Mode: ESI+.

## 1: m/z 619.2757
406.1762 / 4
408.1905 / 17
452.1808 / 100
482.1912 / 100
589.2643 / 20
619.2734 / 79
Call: Likely formula C33H38N4O8 ([M+H]+, ion C33H39N4O8+). Estimated probability 0.75. It comes off at 5.2 min.
Peaks: 619.2734 = C33H39N4O8+ precursor; 589.2643 = C32H37N4O7+ loss of CH2O; 482.1912 = C25H28N3O7+ loss of C8H11NO; 452.1808 = C24H26N3O6+ loss of C9H13NO2; 408.1905 = C23H26N3O4+; 406.1762 = C23H24N3O4+

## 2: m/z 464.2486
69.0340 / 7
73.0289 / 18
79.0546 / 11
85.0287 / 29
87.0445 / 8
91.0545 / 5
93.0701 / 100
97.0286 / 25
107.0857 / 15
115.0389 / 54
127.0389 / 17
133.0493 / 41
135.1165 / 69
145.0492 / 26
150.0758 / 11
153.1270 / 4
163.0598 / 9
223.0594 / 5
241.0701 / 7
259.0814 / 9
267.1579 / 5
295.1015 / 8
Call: [M+NH4]+ of C21H34O10; a weak lead is CC1(C)C2C=C(COC3OC(COC4OCC(O)(CO)C4O)C(O)C(O)C3O)CC1C2 or something close to it. Class: Prenol lipids. Estimated probability 0.51. It comes off at 5.2 min.
Possible structures for C21H34O10 [M+NH4]+ (probability): CC1(C)C2CC=C(COC3OC(COC4OCC(O)(CO)C4O)C(O)C(O)C3O)C1C2 (7%); CC1(C)C2CC=C(COC3OC(COC4OC(CO)C(O)C4O)C(O)C(O)C3O)C1C2 (6%); CC1(C)C2C=C(COC3OC(COC4OCC(O)(CO)C4O)C(O)C(O)C3O)CC1C2 (6%); CC1(C)C2CC=C(COC3OC(COC4OCC(O)C(O)C4O)C(O)C(O)C3O)C1C2 (5%); not listed (76%)
Peaks: 295.1015 = C11H19O9+ loss of C10H19NO; 267.1579 = C15H23O4+ loss of C6H15NO6; 259.0814 = C11H15O7+; 241.0701 = C11H13O6+; 223.0594 = C11H11O5+; 163.0598 = C6H11O5+; 153.1270 = C10H17O+; 150.0758 = C5H12NO4+; 145.0492 = C6H9O4+; 135.1165 = C10H15+; 133.0493 = C5H9O4+; 127.0389 = C6H7O3+; 115.0389 = C5H7O3+; 107.0857 = C8H11+; 97.0286 = C5H5O2+; 93.0701 = C7H9+; 91.0545 = C7H7+; 87.0445 = C4H7O2+; 85.0287 = C4H5O2+; 79.0546 = C6H7+; 73.0289 = C3H5O2+; 69.0340 = C4H5O+

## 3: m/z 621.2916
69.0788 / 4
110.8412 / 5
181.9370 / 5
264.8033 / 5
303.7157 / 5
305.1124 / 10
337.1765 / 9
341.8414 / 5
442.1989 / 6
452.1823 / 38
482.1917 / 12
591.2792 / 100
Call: Likely formula C32H44O12 ([M+H]+, ion C32H45O12+). Class: Steroids and steroid derivatives. This scan alone may not settle the call. Estimated probability 0.86. It comes off at 5.1 min.
Possible structures for C32H44O12 [M+H]+ (probability): Lanceotoxin A, CC(=O)OC12CCC3C(CCC4(C)C(c5ccc(=O)oc5)CCC34O)C1(C=O)CCC(OC(=O)C(O)C(O)C(O)C(C)O)C2 (7%); CC(=O)OC1C(O)C(CO)OC(OC2CCC3(C=O)C4CCC5(C)C(c6ccc(=O)oc6)CCC5(O)C4CCC3(O)C2)C1O (in silico) (4%); not listed (89%)
Peaks: 591.2792 = C31H43O11+ loss of CH2O

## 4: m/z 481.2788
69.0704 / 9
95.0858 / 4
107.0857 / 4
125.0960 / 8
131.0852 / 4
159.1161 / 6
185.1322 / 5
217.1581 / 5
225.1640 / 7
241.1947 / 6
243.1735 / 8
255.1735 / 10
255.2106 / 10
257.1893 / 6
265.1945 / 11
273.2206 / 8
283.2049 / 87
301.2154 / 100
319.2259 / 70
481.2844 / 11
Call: Best ion formula, uncertain: C26H41O8+. Estimated probability 0.78. It comes off at 5.1 min.
Peaks: 481.2844 = C26H41O8+ precursor; 319.2259 = C20H31O3+ loss of C6H10O5; 301.2154 = C20H29O2+ loss of C6H12O6; 283.2049 = C20H27O+ loss of C6H14O7; 273.2206 = C19H29O+; 257.1893 = C18H25O+; 255.2106 = C19H27+; 255.1735 = C18H23O+; 243.1735 = C17H23O+; 241.1947 = C18H25+; 225.1640 = C17H21+; 217.1581 = C15H21O+; 185.1322 = C14H17+; 159.1161 = C12H15+; 131.0852 = C10H11+; 125.0960 = C8H13O+; 107.0857 = C8H11+; 95.0858 = C7H11+; 69.0704 = C5H9+

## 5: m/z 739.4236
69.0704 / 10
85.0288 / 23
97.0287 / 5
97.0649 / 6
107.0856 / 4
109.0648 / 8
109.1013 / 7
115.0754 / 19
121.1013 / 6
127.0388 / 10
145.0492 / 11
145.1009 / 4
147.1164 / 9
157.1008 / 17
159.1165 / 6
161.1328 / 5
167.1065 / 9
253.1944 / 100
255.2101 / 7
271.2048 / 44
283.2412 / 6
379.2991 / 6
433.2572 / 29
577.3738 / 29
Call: [M+H-H2O]+ of C39H64O14; a weak lead is CC(CCC1(O)OC2CC3C4CC=C5CC(OC6OC(CO)C(O)C(O)C6O)CCC5(C)C4CCC3(C)C2C1C)COC1OC(CO)C(O)C(O)C1O or something close to it. Class: Steroids and steroid derivatives. Estimated probability 0.51. It comes off at 5.0 min.
Possible structures (probability): CC(CCC1(O)OC2CC3C4CC=C5CC(OC6OC(CO)C(O)C(O)C6O)CCC5(C)C4CCC3(C)C2C1C)COC1OC(CO)C(O)C(O)C1O as [M+H-H2O]+ (13%); Funkioside C, CC1CCC2(OC1)OC1CC3C4CC=C5CC(OC6OC(CO)C(OC7OC(CO)C(O)C(O)C7O)C(O)C6O)CCC5(C)C4CCC3(C)C1C2C as [M+H]+ (13%); Melongoside F, CC1CCC2(OC1)OC1CC3C4CC=C5CC(OC6OC(CO)C(O)C(O)C6OC6OC(CO)C(O)C(O)C6O)CCC5(C)C4CCC3(C)C1C2C as [M+H]+ (7%); CC1CCC2(OC1)OC1CC3C4CC=C5CC(OC6OC(CO)C(O)C(OC7OC(CO)C(O)C(O)C7O)C6O)CCC5(C)C4CCC3(C)C1C2C as [M+H]+ (4%); not listed (63%)
Peaks: 577.3738 = C33H53O8+ loss of C6H10O5; 433.2572 = C25H37O6+; 379.2991 = C27H39O+; 283.2412 = C21H31+; 271.2048 = C19H27O+; 255.2101 = C19H27+; 253.1944 = C19H25+; 167.1065 = C10H15O2+; 161.1328 = C12H17+; 159.1165 = C12H15+; 157.1008 = C12H13+; 147.1164 = C11H15+; 145.1009 = C11H13+; 145.0492 = C6H9O4+; 127.0388 = C6H7O3+; 121.1013 = C9H13+; 115.0754 = C6H11O2+; 109.1013 = C8H13+; 109.0648 = C7H9O+; 107.0856 = C8H11+; 97.0649 = C6H9O+; 97.0287 = C5H5O2+; 85.0288 = C4H5O2+; 69.0704 = C5H9+

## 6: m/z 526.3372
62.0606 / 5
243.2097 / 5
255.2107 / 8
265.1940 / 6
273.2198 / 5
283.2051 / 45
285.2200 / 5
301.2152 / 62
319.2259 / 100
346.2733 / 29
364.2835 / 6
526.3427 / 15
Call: Best ion formula, uncertain: C28H48NO8+. Estimated probability 0.65. It comes off at 5.1 min.
Peaks: 526.3427 = C28H48NO8+ precursor; 364.2835 = C22H38NO3+ loss of C6H10O5; 346.2733 = C22H36NO2+ loss of C6H12O6; 319.2259 = C20H31O3+; 301.2152 = C20H29O2+; 285.2200 = C20H29O+; 283.2051 = C20H27O+; 273.2198 = C19H29O+; 265.1940 = C20H25+; 255.2107 = C19H27+; 243.2097 = C18H27+; 62.0606 = C2H8NO+

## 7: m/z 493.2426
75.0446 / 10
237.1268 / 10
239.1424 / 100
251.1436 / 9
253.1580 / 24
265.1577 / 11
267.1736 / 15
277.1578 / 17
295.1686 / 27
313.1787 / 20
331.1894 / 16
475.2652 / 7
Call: Best ion formula, uncertain: C26H37O9+. Estimated probability 0.64. It comes off at 5.2 min.
Peaks: 331.1894 = C20H27O4+ loss of C6H10O5; 313.1787 = C20H25O3+ loss of C6H12O6; 295.1686 = C20H23O2+ loss of C6H14O7; 267.1736 = C19H23O+; 265.1577 = C19H21O+; 253.1580 = C18H21O+; 251.1436 = C18H19O+; 239.1424 = C17H19O+; 237.1268 = C17H17O+; 75.0446 = C3H7O2+

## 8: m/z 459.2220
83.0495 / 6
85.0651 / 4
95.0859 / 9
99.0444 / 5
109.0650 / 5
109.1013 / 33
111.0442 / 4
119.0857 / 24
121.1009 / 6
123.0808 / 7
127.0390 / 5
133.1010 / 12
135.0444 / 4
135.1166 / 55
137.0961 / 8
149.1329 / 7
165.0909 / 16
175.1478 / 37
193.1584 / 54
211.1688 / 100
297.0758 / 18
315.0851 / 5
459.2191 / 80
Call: [M+H]+ of C22H34O10; a weak lead is CC1=CC(=O)CC(C)(C)C1CCC(C)OC1OC(COC(=O)CC(=O)O)C(O)C(O)C1O or something close to it. Class: Fatty Acyls. Estimated probability 0.68. It comes off at 5.2 min.
Possible structures for C22H34O10 [M+H]+ (probability): CC1=CC(=O)CC(C)(C)C1CCC(C)OC1OC(COC(=O)CC(=O)O)C(O)C(O)C1O (68%); not listed (32%)
Peaks: 459.2191 = C22H35O10+ precursor; 211.1688 = C13H23O2+; 193.1584 = C13H21O+; 175.1478 = C13H19+; 165.0909 = C10H13O2+; 149.1329 = C11H17+; 137.0961 = C9H13O+; 135.1166 = C10H15+; 135.0444 = C8H7O2+; 133.1010 = C10H13+; 127.0390 = C6H7O3+; 123.0808 = C8H11O+; 121.1009 = C9H13+; 119.0857 = C9H11+; 111.0442 = C6H7O2+; 109.1013 = C8H13+; 109.0650 = C7H9O+; 99.0444 = C5H7O2+; 95.0859 = C7H11+; 85.0651 = C5H9O+; 83.0495 = C5H7O+

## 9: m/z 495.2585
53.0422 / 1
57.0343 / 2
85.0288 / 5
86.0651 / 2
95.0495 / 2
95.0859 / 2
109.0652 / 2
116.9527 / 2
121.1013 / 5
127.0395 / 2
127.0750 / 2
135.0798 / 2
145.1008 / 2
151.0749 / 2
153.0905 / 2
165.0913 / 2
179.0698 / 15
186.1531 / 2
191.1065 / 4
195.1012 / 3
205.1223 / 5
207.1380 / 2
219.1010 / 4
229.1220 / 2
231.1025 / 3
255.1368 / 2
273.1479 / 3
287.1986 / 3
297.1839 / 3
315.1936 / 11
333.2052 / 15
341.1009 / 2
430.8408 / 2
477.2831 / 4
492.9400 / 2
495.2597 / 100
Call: Best ion formula, uncertain: C26H39O9+. Estimated probability 0.82. It comes off at 5.0 min.
Peaks: 495.2597 = C26H39O9+ precursor; 333.2052 = C20H29O4+ loss of C6H10O5; 315.1936 = C20H27O3+ loss of C6H12O6; 297.1839 = C20H25O2+ loss of C6H14O7; 273.1479 = C17H21O3+; 255.1368 = C17H19O2+; 229.1220 = C15H17O2+; 219.1010 = C13H15O3+; 207.1380 = C13H19O2+; 205.1223 = C13H17O2+; 195.1012 = C11H15O3+; 191.1065 = C12H15O2+; 179.0698 = C10H11O3+; 165.0913 = C10H13O2+; 153.0905 = C9H13O2+; 151.0749 = C9H11O2+; 145.1008 = C11H13+; 135.0798 = C9H11O+; 127.0750 = C7H11O2+; 127.0395 = C6H7O3+; 121.1013 = C9H13+; 109.0652 = C7H9O+; 95.0859 = C7H11+; 95.0495 = C6H7O+; 85.0288 = C4H5O2+; 57.0343 = C3H5O+

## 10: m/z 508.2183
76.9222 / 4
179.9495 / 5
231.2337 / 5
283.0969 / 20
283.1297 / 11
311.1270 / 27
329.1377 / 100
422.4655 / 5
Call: Best ion formula, uncertain: C25H34NO10+. Estimated probability 0.81. It comes off at 5.4 min.
Peaks: 329.1377 = C19H21O5+ loss of C6H13NO5; 311.1270 = C19H19O4+ loss of C6H15NO6; 283.0969 = C17H15O4+

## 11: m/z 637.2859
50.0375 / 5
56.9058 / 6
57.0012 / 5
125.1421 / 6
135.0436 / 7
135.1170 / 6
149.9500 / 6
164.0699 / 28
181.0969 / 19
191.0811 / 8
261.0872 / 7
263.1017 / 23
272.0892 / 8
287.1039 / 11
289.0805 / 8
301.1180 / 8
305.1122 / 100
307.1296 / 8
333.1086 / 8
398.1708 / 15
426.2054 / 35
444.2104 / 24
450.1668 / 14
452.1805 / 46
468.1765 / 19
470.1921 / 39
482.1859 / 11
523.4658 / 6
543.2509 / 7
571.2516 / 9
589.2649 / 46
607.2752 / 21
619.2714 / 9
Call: Best ion formula, uncertain: C33H41N4O9+. This scan alone may not settle the call. Estimated probability 0.64. It comes off at 5.1 min.
Peaks: 607.2752 = C32H39N4O8+ loss of CH2O; 589.2649 = C32H37N4O7+ loss of CH4O2; 543.2509 = C32H35N2O6+ loss of CH6N2O3; 470.1921 = C24H28N3O7+ loss of C9H13NO2; 468.1765 = C24H26N3O7+ loss of C9H15NO2; 452.1805 = C24H26N3O6+ loss of C9H15NO3; 426.2054 = C28H28NO3+; 398.1708 = C21H24N3O5+; 333.1086 = C16H17N2O6+; 307.1296 = C15H19N2O5+; 305.1122 = C15H17N2O5+; 301.1180 = C16H17N2O4+; 289.0805 = C14H13N2O5+; 287.1039 = C18H13N3O+•; 263.1017 = C13H15N2O4+; 261.0872 = C13H13N2O4+; 191.0811 = C10H11N2O2+; 181.0969 = C9H13N2O2+; 164.0699 = C9H10NO2+; 135.1170 = C10H15+; 135.0436 = C8H7O2+

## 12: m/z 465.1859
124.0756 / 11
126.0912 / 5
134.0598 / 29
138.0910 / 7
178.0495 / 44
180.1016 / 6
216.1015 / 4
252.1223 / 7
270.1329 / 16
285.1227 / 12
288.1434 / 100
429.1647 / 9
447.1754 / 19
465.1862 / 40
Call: Best ion formula, uncertain: C22H29N2O9+. This scan alone may not settle the call. Estimated probability 0.75. It comes off at 5.1 min.
Peaks: 465.1862 = C22H29N2O9+ precursor; 447.1754 = C22H27N2O8+ loss of H2O; 429.1647 = C22H25N2O7+ loss of 2 H2O; 288.1434 = C13H22NO6+ loss of C9H7NO3; 285.1227 = C16H17N2O3+ loss of C6H12O6; 270.1329 = C13H20NO5+ loss of C9H9NO4; 252.1223 = C13H18NO4+; 216.1015 = C13H14NO2+; 180.1016 = C10H14NO2+; 178.0495 = C9H8NO3+; 138.0910 = C8H12NO+; 134.0598 = C8H8NO+; 126.0912 = C7H12NO+; 124.0756 = C7H10NO+

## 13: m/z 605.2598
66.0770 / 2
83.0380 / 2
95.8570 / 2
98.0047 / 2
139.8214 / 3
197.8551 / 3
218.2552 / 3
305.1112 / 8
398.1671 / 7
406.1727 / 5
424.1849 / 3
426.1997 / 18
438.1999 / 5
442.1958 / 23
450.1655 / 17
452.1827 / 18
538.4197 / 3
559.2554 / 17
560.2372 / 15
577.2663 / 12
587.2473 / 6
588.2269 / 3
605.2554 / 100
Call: Best ion formula, uncertain: C31H41O12+. Another ion of the same compound would help confirm this. It comes off at 5.0 min.

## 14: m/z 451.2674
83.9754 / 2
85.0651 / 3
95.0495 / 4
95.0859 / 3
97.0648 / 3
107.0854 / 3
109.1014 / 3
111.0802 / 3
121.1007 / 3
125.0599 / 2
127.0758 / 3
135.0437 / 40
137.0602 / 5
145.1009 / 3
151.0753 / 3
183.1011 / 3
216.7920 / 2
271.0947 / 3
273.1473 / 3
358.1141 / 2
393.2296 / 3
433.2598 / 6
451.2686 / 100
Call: Tentative formulas, best first: C25H39O7+ 0.83. If C25H39O7+: main product ions: 433.2598 C25H37O6+, 273.1473 C17H21O3+, 183.1011 C10H15O3+, 151.0753 C9H11O2+, 145.1009 C11H13+, 137.0602 C8H9O2+, 135.0437 C8H7O2+, 127.0758 C7H11O2+, 125.0599 C7H9O2+, 121.1007 C9H13+, 111.0802 C7H11O+, 109.1014 C8H13+, 107.0854 C8H11+, 97.0648 C6H9O+, 95.0859 C7H11+, 95.0495 C6H7O+, 85.0651 C5H9O+. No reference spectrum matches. It comes off at 4.9 min.

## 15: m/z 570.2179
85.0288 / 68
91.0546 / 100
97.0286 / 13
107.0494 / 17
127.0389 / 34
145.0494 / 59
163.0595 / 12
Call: [M+NH4]+ of C26H32O13; a weak lead is O=C(OCc1ccccc1)c1ccccc1OC1OC(COC2OC(CO)C(O)C(O)C2O)C(O)C(O)C1O or something close to it. Estimated probability 0.52. It comes off at 5.2 min.
Possible structures for C26H32O13 [M+NH4]+ (probability): O=C(OCc1ccccc1)c1ccccc1OC1OC(COC2OC(CO)C(O)C(O)C2O)C(O)C(O)C1O (18%); not listed (82%)
Peaks: 163.0595 = C6H11O5+; 145.0494 = C6H9O4+; 127.0389 = C6H7O3+; 107.0494 = C7H7O+; 97.0286 = C5H5O2+; 91.0546 = C7H7+; 85.0288 = C4H5O2+

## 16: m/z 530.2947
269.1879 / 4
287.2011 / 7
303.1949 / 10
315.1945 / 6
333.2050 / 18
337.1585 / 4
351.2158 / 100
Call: Likely formula C26H40O10 ([M+NH4]+, ion C26H44NO10+). Estimated probability 0.79. It comes off at 4.9 min.
Peaks: 351.2158 = C20H31O5+ loss of C6H13NO5; 333.2050 = C20H29O4+ loss of C6H15NO6; 303.1949 = C19H27O3+; 287.2011 = C19H27O2+

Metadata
Sample origin: Wollemia nobilis
Acquired on: Orbitrap Fusion
Material: stem
Setting: botanical garden, adult live plants
Title: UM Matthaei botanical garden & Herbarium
